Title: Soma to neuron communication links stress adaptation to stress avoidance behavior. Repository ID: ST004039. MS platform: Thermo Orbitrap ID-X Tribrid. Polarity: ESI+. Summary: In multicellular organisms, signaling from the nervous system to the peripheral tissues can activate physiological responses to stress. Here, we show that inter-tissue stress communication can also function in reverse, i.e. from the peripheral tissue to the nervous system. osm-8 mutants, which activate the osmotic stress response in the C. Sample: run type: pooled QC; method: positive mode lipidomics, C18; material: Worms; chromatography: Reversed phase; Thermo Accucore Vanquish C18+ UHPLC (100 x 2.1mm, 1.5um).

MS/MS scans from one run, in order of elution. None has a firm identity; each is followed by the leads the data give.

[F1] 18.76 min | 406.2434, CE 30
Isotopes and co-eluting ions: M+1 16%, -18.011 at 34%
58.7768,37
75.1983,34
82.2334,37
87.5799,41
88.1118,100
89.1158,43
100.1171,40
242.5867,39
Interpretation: Tentative composition C19H36NO8+. Another ion of the same compound would help confirm this. Some main peaks are unassigned, so the spectrum may be mixed.

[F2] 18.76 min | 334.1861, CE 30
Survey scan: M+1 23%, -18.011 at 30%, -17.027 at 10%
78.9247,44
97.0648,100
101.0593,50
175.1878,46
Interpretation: The ion is C15H28NO7+. A better scan would help confirm this. Confidence 0.91.
Annotated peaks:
  m/z 101.0593 C5H9O2+
  m/z 97.0648 C6H9O+

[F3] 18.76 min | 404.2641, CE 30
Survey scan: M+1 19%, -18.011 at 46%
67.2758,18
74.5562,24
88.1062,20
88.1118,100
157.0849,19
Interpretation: Tentative composition C20H38NO7+. A better scan would help confirm this. Confidence 0.88.
Annotated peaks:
  m/z 157.0849 C8H13O3+
  m/z 88.1118 C5H14N+

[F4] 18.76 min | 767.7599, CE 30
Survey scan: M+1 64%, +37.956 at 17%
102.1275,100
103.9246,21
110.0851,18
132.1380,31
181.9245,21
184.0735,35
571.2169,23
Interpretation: Fragments with one fitting formula: 132.1380 C7H18NO+, 102.1275 C6H16N+.

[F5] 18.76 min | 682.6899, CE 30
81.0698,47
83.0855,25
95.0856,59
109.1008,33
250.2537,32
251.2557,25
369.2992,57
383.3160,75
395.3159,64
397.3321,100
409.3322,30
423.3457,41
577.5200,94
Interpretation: The ion is C43H89N2O3+. The selected precursor is its M+1 isotope peak. The spectrum may be mixed.

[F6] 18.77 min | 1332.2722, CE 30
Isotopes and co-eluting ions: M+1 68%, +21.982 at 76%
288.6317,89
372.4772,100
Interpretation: Tentative composition C84H167N2O8+. Another ion of the same compound would help confirm this. Some main peaks are unassigned, so the spectrum may be mixed.

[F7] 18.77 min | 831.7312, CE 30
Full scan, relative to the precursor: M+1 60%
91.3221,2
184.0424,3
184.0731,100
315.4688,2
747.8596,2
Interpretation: Probably SM 43:0;O2, C48H99N2O6P, as [M+H]+. Confidence 0.72.
Annotated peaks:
  m/z 184.0731 C5H15NO4P+

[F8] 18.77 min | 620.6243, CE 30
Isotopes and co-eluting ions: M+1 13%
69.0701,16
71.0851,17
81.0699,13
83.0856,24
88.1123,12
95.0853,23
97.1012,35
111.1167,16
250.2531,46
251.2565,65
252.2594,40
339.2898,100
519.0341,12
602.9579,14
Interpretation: Tentative composition C41H80NO2+. The selected precursor is its M+2 isotope peak.
